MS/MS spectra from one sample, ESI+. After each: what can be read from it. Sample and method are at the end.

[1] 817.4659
{"mz_values": [217.1227, 325.2203, 326.2226, 407.2226, 817.4689], "intensity_values": [3, 15, 6, 8, 100], "assignment": ["C14H17O2+", "C15H33O7+", "", "C26H31O4+", "C50H66NaO8+ (precursor)"]}
Ion C50H66NaO8+, likely [M+Na]+ of C50H66O8; structure open. This scan alone may not settle the call. Estimated probability 0.73. Eluted at 8.2 min.
Chance of each structure for C50H66O8 [M+Na]+: CC(C)(C)c1cc(C(C)(CC(=O)OCCOC(=O)CC(C)(c2ccc(O)c(C(C)(C)C)c2)c2ccc(O)c(C(C)(C)C)c2)c2ccc(O)c(C(C)(C)C)c2)ccc1O, p=37%; CC(C)(C)c1cc(O)ccc1C(C)(CC(=O)OCCOC(=O)CC(C)(c1ccc(O)cc1C(C)(C)C)c1ccc(O)cc1C(C)(C)C)c1ccc(O)cc1C(C)(C)C, p=5%; none of these, p=58%

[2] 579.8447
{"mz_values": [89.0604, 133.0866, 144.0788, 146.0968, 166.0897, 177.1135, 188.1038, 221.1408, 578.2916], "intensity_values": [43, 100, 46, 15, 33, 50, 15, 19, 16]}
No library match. No formula scored well. Eluted at 4.0 min.

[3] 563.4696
{"mz_values": [115.9666, 153.0555, 181.0508, 191.1073, 209.1177, 210.1216, 219.1025, 237.1131, 238.1135, 265.1805, 282.2824, 310.3121, 561.4011], "intensity_values": [5, 9, 10, 6, 100, 15, 6, 55, 11, 3, 4, 5, 8], "assignment": ["", "C8H9O3+", "", "C12H15O2+", "C12H17O3+", "", "C13H15O3+", "C13H17O4+", "", "", "", "", ""]}
Ion C35H63O5+, likely [M+H]+ of C35H62O5; structure open. This scan alone may not settle the call. Estimated probability 0.88. Eluted at 11.1 min.

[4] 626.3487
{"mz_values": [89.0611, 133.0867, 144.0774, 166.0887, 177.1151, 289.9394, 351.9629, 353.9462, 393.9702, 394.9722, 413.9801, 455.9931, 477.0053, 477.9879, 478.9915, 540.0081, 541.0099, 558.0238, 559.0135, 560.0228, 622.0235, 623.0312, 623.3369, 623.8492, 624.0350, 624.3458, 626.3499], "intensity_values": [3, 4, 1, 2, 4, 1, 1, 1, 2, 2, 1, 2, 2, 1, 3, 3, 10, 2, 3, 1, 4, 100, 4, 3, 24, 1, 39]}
Ion formula probably C32H52NO11+. This scan alone may not settle the call. Some main peaks are unassigned, so the spectrum may be mixed. Eluted at 4.1 min.

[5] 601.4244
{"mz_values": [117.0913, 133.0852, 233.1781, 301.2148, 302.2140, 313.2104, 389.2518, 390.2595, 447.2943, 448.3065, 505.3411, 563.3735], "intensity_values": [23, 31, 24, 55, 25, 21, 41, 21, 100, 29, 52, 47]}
Ion formula probably C40H57O4+. This scan alone may not settle the call. Some main peaks are unassigned, so the spectrum may be mixed. Eluted at 8.4 min.

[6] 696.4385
{"mz_values": [87.0424, 89.0602, 131.0714, 133.0866, 175.0967, 177.1116, 219.1175, 221.1419, 222.1422, 622.0229, 679.4116, 680.4263, 696.4370], "intensity_values": [5, 26, 7, 100, 8, 31, 7, 11, 8, 6, 35, 7, 12], "assignment": ["", "C4H9O2+ from *CCOCCO", "", "C6H13O3+ from *CCOCCOCCO", "C8H15O4+", "C8H17O4+ from *CCOCCOCCOCCO", "C17H15+", "C13H19NO2+•", "", "", "C30H63O16+ (NH3 lost)", "", "C30H66NO16+ (precursor)"]}
Likely HO-PEG15-OH, OCCOCCOCCOCCOCCOCCOCCOCCOCCOCCOCCOCCOCCOCCOCCO (C30H62O16, [M+NH4]+). Estimated probability 0.73. Eluted at 3.5 min.
Chance of each structure for C30H62O16 [M+NH4]+: HO-PEG15-OH, OCCOCCOCCOCCOCCOCCOCCOCCOCCOCCOCCOCCOCCOCCOCCO, p=73%; none of these, p=27%

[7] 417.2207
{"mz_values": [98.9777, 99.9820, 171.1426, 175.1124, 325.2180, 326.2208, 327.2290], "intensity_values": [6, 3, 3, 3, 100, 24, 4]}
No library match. Tentative formulas, best first: C23H33N2O3S+ 0.26. Eluted at 8.2 min.

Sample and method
Instrument: impact
Study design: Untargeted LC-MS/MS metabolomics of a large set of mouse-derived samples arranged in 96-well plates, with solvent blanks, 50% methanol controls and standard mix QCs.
Run type: blank
Method: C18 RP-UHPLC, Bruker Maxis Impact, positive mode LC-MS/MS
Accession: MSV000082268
